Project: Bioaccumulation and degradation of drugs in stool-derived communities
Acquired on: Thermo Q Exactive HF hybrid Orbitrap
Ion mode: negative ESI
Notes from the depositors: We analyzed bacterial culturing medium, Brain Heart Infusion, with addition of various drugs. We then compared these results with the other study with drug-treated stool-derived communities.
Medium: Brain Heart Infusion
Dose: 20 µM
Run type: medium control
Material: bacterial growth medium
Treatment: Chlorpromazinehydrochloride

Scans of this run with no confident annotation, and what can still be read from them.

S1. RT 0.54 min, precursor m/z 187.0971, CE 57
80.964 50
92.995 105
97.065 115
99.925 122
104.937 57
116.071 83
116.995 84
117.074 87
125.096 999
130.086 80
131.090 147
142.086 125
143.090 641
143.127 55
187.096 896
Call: Main product ions: 125.096 C8H13O-, 97.065 C6H9O-. [M-H]- of C9H16O4, probably Azelaic acid, O=C(O)CCCCCCCC(=O)O.

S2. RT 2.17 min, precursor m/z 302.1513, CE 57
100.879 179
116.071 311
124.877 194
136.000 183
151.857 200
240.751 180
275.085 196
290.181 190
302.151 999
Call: Ion formula C16H20N3O3-; adduct and structure open. This scan alone may not settle the call. Much of the strong signal is not assigned to this ion.

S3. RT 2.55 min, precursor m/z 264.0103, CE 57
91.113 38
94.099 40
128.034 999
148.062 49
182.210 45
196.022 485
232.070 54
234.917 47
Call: Candidate ion formulas, none certain: C8H11NO5PS- 0.38.

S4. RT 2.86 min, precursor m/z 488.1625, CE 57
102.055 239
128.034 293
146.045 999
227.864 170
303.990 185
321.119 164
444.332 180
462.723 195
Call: Not annotated.

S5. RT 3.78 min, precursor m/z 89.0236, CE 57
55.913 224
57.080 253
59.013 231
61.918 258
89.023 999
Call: Tentative composition C3H5O3-.
